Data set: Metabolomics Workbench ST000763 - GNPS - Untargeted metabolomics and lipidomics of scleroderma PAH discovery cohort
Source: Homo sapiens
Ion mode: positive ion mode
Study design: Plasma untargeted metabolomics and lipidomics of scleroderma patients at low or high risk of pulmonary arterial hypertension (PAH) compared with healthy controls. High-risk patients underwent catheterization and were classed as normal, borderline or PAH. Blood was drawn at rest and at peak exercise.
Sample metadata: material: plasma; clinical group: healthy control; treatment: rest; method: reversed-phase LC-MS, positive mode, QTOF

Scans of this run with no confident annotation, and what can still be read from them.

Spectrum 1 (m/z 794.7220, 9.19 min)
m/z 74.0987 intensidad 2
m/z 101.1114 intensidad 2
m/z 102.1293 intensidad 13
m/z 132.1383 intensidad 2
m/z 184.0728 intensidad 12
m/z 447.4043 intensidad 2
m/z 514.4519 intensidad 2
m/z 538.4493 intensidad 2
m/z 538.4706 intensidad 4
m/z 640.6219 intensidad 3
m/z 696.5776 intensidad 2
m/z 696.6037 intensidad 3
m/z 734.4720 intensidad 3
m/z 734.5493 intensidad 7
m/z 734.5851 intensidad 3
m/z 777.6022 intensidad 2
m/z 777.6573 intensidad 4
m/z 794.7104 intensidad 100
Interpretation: Fragments with one fitting formula: 132.1383 C7H18NO+. Formula: undetermined. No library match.

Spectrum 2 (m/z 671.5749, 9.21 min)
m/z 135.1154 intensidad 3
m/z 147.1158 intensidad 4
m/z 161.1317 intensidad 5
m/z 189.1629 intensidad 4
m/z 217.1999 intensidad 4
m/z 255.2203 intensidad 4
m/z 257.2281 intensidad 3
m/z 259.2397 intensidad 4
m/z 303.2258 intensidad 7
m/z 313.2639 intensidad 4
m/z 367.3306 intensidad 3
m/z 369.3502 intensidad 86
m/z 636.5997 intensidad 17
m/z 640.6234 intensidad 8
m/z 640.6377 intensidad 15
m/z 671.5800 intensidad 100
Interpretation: Probably CE 20:5, C47H74O2, as [M+H]+.
Fragment ions: 369.3502 = C27H45+ | 671.5800 = precursor

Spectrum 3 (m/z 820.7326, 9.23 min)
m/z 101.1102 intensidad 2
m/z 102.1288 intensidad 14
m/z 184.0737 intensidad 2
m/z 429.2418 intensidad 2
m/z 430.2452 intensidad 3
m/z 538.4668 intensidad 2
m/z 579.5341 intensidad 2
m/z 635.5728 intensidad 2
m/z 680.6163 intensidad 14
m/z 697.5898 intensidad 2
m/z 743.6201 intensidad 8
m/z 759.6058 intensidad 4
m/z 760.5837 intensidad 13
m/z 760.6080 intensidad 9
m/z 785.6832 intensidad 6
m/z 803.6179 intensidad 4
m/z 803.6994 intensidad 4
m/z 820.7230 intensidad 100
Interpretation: Fragments with one fitting formula: 102.1288 C6H16N+. Formula: undetermined. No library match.

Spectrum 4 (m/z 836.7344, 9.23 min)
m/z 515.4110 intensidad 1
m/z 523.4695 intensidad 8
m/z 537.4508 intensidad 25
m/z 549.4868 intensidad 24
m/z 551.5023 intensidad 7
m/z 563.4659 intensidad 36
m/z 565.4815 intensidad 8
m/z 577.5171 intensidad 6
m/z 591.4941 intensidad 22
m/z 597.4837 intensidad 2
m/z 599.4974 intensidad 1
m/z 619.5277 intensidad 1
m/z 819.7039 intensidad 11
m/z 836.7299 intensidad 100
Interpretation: C51H98NO7+; most likely C51H94O7 as [M+NH4]+. No structure assigned.
Fragment ions: 537.4508 = C33H61O5+ | 549.4868 = C35H65O4+ | 551.5023 = C35H67O4+ | 563.4659 = C35H63O5+ | 565.4815 = C35H65O5+ | 577.5171 = C37H69O4+ | 819.7039 = C51H95O7+ (NH3 lost) | 836.7299 = precursor

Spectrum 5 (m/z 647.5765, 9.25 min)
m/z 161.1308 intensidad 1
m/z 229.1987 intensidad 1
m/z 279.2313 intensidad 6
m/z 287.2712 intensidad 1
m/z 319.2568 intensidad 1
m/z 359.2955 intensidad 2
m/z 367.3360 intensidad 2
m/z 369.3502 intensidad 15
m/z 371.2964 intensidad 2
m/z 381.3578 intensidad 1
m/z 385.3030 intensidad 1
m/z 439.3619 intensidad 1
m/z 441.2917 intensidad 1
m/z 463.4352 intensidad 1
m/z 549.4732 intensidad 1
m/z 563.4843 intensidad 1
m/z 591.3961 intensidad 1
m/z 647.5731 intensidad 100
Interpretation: Tentatively the lipid CE 18:3 (C45H74O2, [M+H]+).
Fragment ions: 279.2313 = C18H31O2+ | 359.2955 = C24H39O2+ | 367.3360 = C27H43+ | 369.3502 = C27H45+ | 371.2964 = C25H39O2+ | 563.4843 = C39H63O2+ (C6H12 lost) | 647.5731 = precursor

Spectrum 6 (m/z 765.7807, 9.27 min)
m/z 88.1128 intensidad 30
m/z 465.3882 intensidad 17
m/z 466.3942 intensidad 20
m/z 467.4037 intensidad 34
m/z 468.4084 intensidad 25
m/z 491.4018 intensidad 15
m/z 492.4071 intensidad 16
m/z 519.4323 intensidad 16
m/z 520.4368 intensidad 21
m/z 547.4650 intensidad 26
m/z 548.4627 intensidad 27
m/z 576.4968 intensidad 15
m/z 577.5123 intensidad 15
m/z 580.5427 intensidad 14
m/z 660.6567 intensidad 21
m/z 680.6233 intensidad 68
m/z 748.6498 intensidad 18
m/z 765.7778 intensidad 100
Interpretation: Fragments with one fitting formula: 88.1128 C5H14N+. Formula: undetermined. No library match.

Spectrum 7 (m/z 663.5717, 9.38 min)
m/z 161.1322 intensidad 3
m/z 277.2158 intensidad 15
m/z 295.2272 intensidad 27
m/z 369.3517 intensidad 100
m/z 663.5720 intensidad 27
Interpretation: C45H75O3+; most likely C45H74O3 as [M+H]+. No structure assigned. Class: Steroids and steroid derivatives.
Fragment ions: 277.2158 = C18H29O2+ | 295.2272 = C18H31O3+ | 369.3517 = C27H45+ | 663.5720 = precursor
Candidates for C45H74O3 [M+H]+, with the chance of each: 0.14 CCCCCc1oc(CCCCCCC(=O)OC2CCC3(C)C(=CCC4C3CCC3(C)C(C(C)CCCC(C)C)CCC43)C2)c(C)c1C | 0.86 not listed

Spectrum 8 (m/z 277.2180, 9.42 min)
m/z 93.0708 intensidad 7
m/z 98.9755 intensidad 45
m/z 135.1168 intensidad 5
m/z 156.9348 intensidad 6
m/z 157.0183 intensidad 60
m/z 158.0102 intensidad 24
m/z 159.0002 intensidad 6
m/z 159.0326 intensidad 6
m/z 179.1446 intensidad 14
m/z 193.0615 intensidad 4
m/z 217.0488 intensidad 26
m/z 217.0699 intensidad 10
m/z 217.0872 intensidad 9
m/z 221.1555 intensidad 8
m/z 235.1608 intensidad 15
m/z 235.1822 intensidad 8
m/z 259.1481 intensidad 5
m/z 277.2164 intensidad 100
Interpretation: Precursor loses C4H8 to 221.1555. Fragments with one fitting formula: 135.1168 C10H15+, 93.0708 C7H9+. Formula: undetermined. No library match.
